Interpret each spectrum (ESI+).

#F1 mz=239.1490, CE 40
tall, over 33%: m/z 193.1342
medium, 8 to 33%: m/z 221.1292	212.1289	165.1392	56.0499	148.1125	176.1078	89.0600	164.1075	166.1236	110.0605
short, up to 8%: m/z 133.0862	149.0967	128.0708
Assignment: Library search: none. Formula: undetermined. Fragments with one fitting formula: 165.1392 C10H17N2+, 164.1075 C10H14NO+, 110.0605 C6H8NO+, 89.0600 C4H9O2+, 56.0499 C3H6N+. The spectrum may be mixed. Observed at 22.2 min.

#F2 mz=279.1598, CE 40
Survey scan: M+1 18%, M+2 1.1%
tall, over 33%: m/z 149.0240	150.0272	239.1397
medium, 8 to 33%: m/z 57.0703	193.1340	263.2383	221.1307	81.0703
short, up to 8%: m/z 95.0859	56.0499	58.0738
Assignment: C16H23O4+; most likely C16H22O4 as [M+H]+. No structure assigned. Much of the strong signal is not assigned to this ion. Observed at 22.2 min.

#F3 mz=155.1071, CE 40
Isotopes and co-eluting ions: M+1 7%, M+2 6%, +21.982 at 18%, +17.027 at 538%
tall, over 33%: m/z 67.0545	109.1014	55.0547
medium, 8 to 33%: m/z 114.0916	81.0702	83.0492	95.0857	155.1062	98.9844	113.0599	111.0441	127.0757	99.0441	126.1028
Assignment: C9H15O2+; most likely C9H14O2 as [M+H]+. No structure assigned. Confidence 0.88. Observed at 22.2 min.

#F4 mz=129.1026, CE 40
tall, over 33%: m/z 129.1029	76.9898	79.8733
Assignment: Ion formula C6H13N2O+; adduct and structure open. A better scan would help confirm this. The spectrum may be mixed. Observed at 22.2 min.

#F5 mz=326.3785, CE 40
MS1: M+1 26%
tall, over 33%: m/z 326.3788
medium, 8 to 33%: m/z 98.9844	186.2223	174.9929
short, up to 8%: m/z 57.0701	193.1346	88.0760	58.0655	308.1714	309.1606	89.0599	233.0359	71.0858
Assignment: Ion formula C22H48N+; adduct and structure open. Observed at 22.2 min.

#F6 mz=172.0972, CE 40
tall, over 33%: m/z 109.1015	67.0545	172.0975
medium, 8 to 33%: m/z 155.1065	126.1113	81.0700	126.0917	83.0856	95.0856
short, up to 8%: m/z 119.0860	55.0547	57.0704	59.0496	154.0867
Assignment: Ion formula C8H14NO3+; adduct and structure open. The spectrum may be mixed. Observed at 22.2 min.

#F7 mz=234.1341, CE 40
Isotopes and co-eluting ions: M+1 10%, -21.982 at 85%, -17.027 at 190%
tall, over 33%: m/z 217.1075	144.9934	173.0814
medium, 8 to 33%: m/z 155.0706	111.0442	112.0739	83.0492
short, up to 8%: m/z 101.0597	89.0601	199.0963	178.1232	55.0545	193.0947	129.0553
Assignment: [M+NH4]+ of C10H16O5; probably Lactone G (AA-DEG), O=C1CCCCC(=O)OCCOCCO1 or a near isomer. Confidence 0.76. Observed at 22.2 min.
Chance of each structure for C10H16O5 [M+NH4]+: Lactone G (AA-DEG), O=C1CCCCC(=O)OCCOCCO1 0.39; 9,10-dimethyl-1,4,7-trioxacycloundecane-8,11-dione, CC1C(=O)OCCOCCOC(=O)C1C 0.03; something else 0.58

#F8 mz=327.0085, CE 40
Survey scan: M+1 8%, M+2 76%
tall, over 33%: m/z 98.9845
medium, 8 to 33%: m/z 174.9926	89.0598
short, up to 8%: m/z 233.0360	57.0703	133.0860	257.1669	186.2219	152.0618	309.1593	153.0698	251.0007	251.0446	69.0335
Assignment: Best ion formula, uncertain: C9H19Cl3O4P+. Confidence 0.88. Observed at 22.2 min.
Chance of each structure for C9H18Cl3O4P [M+H]+: Tris(1-chloro-2-propyl)phosphate, CC(CCl)OP(=O)(OC(C)CCl)OC(C)CCl 0.30; Tris(2-chloropropyl) phosphate, CC(Cl)COP(=O)(OCC(C)Cl)OCC(C)Cl 0.04; something else 0.66

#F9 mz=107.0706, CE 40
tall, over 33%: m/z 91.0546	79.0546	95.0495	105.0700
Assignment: Ion formula C4H11O3+; adduct and structure open. A better scan would help confirm this. The spectrum may be mixed. Observed at 22.2 min.

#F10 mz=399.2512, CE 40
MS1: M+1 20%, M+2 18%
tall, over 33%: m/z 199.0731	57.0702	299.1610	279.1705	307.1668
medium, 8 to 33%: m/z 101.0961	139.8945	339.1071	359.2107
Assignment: [M+H]+ of C18H39O7P; best candidate, uncertain: Tri(butoxyethyl)phosphate, CCCCOCCOP(=O)(OCCOCCCC)OCCOCCCC. Observed at 22.2 min.

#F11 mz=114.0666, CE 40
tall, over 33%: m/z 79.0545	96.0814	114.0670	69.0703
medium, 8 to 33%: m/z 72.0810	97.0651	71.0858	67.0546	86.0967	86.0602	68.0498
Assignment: Ion formula C4H8N3O+; adduct and structure open. A better scan would help confirm this. The spectrum may be mixed. Observed at 22.2 min.

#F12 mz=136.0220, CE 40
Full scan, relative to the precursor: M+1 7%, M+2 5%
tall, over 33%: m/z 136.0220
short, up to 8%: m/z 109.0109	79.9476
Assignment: Ion formula C7H6NS+; adduct and structure open. A better scan would help confirm this. Confidence 0.90. Observed at 22.2 min.

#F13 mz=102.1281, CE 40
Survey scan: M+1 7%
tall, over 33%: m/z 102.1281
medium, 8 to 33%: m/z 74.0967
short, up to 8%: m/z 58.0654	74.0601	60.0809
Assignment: C6H16N+; most likely C6H15N as [M+H]+. No structure assigned. Confidence 0.86. Observed at 22.2 min.
Chance of each structure for C6H15N [M+H]+: Triethylamine, CCN(CC)CC 0.37; hexylamine, CCCCCCN 0.21; 1,3-Dimethylbutylamine, CC(C)CC(C)N 0.06; something else 0.36

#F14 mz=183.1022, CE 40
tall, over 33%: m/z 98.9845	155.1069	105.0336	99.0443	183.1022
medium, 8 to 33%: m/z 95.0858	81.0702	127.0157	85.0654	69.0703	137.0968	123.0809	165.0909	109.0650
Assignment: Ion formula C10H15O3+; adduct and structure open. Confidence 1.00. The spectrum may be mixed. Observed at 22.3 min.

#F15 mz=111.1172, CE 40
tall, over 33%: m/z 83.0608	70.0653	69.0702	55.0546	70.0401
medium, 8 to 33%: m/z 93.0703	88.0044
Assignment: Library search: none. Formula: undetermined. Neutral losses: C3H6 to 69.0702, C4H8 to 55.0546. Fragments with one fitting formula: 69.0702 C5H9+, 55.0546 C4H7+. The spectrum may be mixed. Observed at 22.3 min.

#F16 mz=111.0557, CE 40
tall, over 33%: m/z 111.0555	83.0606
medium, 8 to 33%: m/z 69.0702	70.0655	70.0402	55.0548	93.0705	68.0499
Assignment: C5H7N2O+; most likely C5H6N2O as [M+H]+. No structure assigned. The spectrum may be mixed. Observed at 22.3 min.

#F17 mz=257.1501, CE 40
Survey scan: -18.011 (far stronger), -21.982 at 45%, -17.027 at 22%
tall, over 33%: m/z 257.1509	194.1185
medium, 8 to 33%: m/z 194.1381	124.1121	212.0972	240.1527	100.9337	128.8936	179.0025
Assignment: Best ion formula, uncertain: C12H21N2O4+. The call may need more than this one scan. Observed at 22.3 min.

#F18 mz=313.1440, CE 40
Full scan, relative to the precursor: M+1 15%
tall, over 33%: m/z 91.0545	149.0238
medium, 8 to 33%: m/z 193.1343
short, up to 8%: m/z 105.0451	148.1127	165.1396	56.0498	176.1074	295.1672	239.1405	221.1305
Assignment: Best ion formula, uncertain: C19H21O4+. This ion alone may not settle the call. Confidence 0.77. Observed at 22.3 min.

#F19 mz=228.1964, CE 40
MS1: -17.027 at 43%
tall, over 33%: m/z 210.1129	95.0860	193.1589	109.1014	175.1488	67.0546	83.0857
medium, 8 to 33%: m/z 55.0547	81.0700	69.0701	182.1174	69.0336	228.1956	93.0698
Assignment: Ion formula C13H26NO2+; adduct and structure open. Confidence 1.00. Observed at 22.3 min.
Chance of each structure for C13H25NO2 [M+H]+: 13-aminotridec-8-enoic acid, NCCCCC=CCCCCCCC(=O)O 0.12; something else 0.88

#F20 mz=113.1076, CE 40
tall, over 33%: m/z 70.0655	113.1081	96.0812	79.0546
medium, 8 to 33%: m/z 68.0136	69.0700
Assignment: C6H13N2+; most likely C6H12N2 as [M+H]+. No structure assigned. Confidence 0.75. The spectrum may be mixed. Observed at 22.3 min.
Chance of each structure for C6H12N2 [M+H]+: 3-methyl-2,6-diazabicyclo[2.2.1]heptane, CC1NC2CC1CN2 0.06; 4,7-diazaspiro[2.5]octane, C1CNC2(CC2)CN1 0.04; 3,8-diazabicyclo[3.2.1]octane, C1CC2CNCC1N2 0.03; something else 0.87

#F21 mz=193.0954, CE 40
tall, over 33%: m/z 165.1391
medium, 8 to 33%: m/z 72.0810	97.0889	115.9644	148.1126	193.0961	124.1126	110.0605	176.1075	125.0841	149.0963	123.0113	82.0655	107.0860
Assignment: Ion formula C8H14N2NaO2+; adduct and structure open. This ion alone may not settle the call. The spectrum may be mixed. Observed at 22.3 min.

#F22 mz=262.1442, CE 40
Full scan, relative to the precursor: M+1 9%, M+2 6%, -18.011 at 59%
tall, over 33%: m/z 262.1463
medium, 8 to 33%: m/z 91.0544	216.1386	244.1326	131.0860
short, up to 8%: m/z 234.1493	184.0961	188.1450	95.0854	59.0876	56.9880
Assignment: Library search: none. Formula: undetermined. Neutral losses: H2O to 244.1326, CO to 234.1493, CH2O2 to 216.1386, C6H6 to 184.0961. Fragments with one fitting formula: 131.0860 C10H11+, 95.0854 C7H11+, 91.0544 C7H7+. Observed at 22.3 min.

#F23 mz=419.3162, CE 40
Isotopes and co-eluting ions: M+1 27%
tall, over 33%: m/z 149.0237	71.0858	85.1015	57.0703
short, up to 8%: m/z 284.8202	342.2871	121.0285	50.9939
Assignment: C26H43O4+; most likely C26H42O4 as [M+H]+. No structure assigned. Confidence 0.98. Observed at 22.3 min.
Chance of each structure for C26H42O4 [M+H]+: Diisononyl phthalate, CC(C)CCCCCCOC(=O)c1ccccc1C(=O)OCCCCCCC(C)C 0.30; Bis(3,5,5-trimethylhexyl) phthalate, CC(CCOC(=O)c1ccccc1C(=O)OCCC(C)CC(C)(C)C)CC(C)(C)C 0.05; bis(2,4-dimethylheptyl) benzene-1,2-dicarboxylate, CCCC(C)CC(C)COC(=O)c1ccccc1C(=O)OCC(C)CC(C)CCC 0.03; something else 0.62

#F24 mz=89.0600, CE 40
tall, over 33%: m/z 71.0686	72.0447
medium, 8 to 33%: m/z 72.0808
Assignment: Ion formula C4H9O2+; adduct and structure open. Possibly formed in the source. The spectrum may be mixed. Observed at 22.3 min.

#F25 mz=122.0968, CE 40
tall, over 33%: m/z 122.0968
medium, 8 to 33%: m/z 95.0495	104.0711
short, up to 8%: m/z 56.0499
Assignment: Best ion formula, uncertain: C8H12N+. The spectrum may be mixed. Observed at 22.3 min.

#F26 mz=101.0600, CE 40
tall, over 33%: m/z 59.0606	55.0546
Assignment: C5H9O2+; most likely C5H8O2 as [M+H]+. No structure assigned. The spectrum may be mixed. Observed at 22.3 min.

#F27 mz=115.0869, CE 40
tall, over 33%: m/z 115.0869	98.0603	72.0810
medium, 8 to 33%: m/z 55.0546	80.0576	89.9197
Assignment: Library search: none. Tentative formulas, best first: C5H11N2O+ (score 0.94, explains 75%). If right, neutral C5H10N2O, [M+H]+. Neutral losses: NH3 to 98.0603, HNCO to 72.0810. Fragments with one fitting formula: 98.0603 C5H8NO+, 72.0810 C4H10N+, 55.0546 C4H7+. The spectrum may be mixed. Observed at 22.3 min.

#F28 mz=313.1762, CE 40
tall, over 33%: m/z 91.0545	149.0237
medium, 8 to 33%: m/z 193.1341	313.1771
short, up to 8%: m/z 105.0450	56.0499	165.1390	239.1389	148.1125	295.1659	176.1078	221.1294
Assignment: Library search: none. Tentative formulas, best first: C15H25N2O5+ (score 0.94, explains 100%). If right, neutral C15H24N2O5, [M+H]+. Fragments with one fitting formula: 105.0450 C6H5N2+, 91.0545 C7H7+. The spectrum may be mixed. Observed at 22.3 min.

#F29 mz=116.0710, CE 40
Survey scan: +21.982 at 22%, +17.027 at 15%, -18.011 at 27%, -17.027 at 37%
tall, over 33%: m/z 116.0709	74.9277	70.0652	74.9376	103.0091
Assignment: C5H10NO2+; most likely C5H9NO2 as [M+H]+. No structure assigned. Observed at 22.3 min.

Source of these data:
Mass spectrometer: Thermo Q Exactive HF-X Orbitrap
Sample metadata: method: positive ion data-dependent MS/MS; run type: pooled QC; material: Blood (serum); chromatography: HILIC; SeQuant ZIC- pHILIC (150 x 2.1mm,5um)
Project: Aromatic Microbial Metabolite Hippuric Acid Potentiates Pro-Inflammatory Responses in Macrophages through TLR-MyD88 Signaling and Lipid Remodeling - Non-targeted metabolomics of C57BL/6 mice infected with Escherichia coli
